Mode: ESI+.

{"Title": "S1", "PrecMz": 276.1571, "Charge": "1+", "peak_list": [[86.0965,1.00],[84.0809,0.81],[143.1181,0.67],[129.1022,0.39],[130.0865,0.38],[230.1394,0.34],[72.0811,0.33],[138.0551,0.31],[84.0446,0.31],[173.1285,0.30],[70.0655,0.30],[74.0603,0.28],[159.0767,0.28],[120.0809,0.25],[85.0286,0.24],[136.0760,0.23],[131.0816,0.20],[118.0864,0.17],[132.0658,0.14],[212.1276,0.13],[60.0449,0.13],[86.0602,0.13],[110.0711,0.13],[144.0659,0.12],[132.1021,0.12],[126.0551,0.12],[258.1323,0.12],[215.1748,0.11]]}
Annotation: By mass alone: 159.0767 C6H11N2O3+, 144.0659 C6H10NO3+, 143.1181 C7H15N2O+, 138.0551 C7H8NO2+, 136.0760 C8H10NO+, 132.1021 C6H14NO2+, 132.0658 C5H10NO3+, 131.0816 C5H11N2O2+, 130.0865 C6H12NO2+, 129.1022 C6H13N2O+, 126.0551 C6H8NO2+, 120.0809 C8H10N+, 118.0864 C5H12NO2+, 110.0711 C5H8N3+, 86.0965 C5H12N+, 86.0602 C4H8NO+, 85.0286 C4H5O2+, 84.0809 C5H10N+, 84.0446 C4H6NO+, 74.0603 C3H8NO+, 72.0811 C4H10N+, 70.0655 C4H8N+, 60.0449 C2H6NO+. Commonly read as 136.0760 (tyrosine immonium), 120.0809 (phenylalanine immonium), 86.0965 (leucine or isoleucine immonium), though other structures fit. Formula: undetermined. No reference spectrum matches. It comes off at 0.4 min.

{"Title": "S2", "PrecMz": 294.1546, "Charge": "1+", "peak_list": [[84.0810,1.00,"C5H10N+"],[120.0809,0.46,"C8H10N+"],[276.1440,0.46,"C12H22NO6+ (loss of H2O)"],[86.0966,0.36,"C5H12N+"],[230.1389,0.30,"C11H20NO4+ (loss of CH2O2 + H2O)"],[129.1023,0.29],[147.0765,0.28],[258.1334,0.26,"C12H20NO5+ (loss of 2 H2O)"],[70.0655,0.20,"C4H8N+"],[130.0500,0.19,"C5H8NO3+"],[130.0865,0.18,"C6H12NO2+"],[72.0811,0.17,"C4H10N+"],[147.1129,0.17],[132.1020,0.15,"C6H14NO2+"],[206.1179,0.13],[88.0394,0.12,"C3H6NO2+"],[144.1022,0.10,"C7H14NO2+"],[248.1495,0.10,"C11H22NO5+ (loss of CH2O2)"],[84.0446,0.08,"C4H6NO+"],[277.1531,0.07],[212.1280,0.07,"C11H18NO3+ (loss of CH6O4)"],[138.0550,0.07,"C7H8NO2+"],[210.1123,0.06,"C11H16NO3+ (loss of CH8O4)"],[114.0661,0.05],[277.1184,0.05],[127.0391,0.05,"C6H7O3+"],[102.0915,0.05,"C5H12NO+"],[74.0603,0.04,"C3H8NO+"]]}
Annotation: Likely formula C12H23NO7 ([M+H]+, ion C12H24NO7+). A better scan would help confirm this. It comes off at 0.4 min.

{"Title": "S3", "PrecMz": 236.1493, "Charge": "1+", "peak_list": [[236.1499,1.00,"precursor"],[138.0551,0.47,"C7H8NO2+ (loss of C3H14O3)"],[84.0809,0.43,"C5H10N+"],[126.0551,0.38,"C6H8NO2+"],[104.1071,0.27,"C5H14NO+"],[144.0657,0.24],[84.0445,0.22,"C4H6NO+"],[72.0811,0.21,"C4H10N+"],[130.0864,0.15,"C6H12NO2+"],[218.1041,0.14],[74.0603,0.13,"C3H8NO+"],[70.0655,0.12,"C4H8N+"],[165.1023,0.12],[60.0449,0.12,"C2H6NO+"],[186.0767,0.12],[86.0966,0.11,"C5H12N+"],[108.0811,0.10,"C7H10N+"],[168.0658,0.10],[110.0713,0.09],[124.0872,0.09],[204.0878,0.09],[98.0599,0.08,"C5H8NO+"],[95.0605,0.08],[97.0284,0.08,"C5H5O2+"],[148.0606,0.07,"C5H10NO4+ (loss of C5H12O)"],[102.0551,0.07,"C4H8NO2+"],[87.0442,0.07,"C4H7O2+"],[86.0603,0.07,"C4H8NO+"]]}
Annotation: Best ion formula, uncertain: C10H22NO5+. A better scan would help confirm this. It comes off at 0.3 min.
Chance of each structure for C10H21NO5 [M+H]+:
CC(C)(C)OC1OC(CO)C(O)C(O)C1N (14%)
3-(tert-butylamino)-6-(hydroxymethyl)oxane-2,4,5-triol, CC(C)(C)NC1C(O)OC(CO)C(O)C1O (8%)
5-amino-6-butoxy-2-(hydroxymethyl)oxane-3,4-diol, CCCCOC1OC(CO)C(O)C(O)C1N (8%)
none of these (70%)
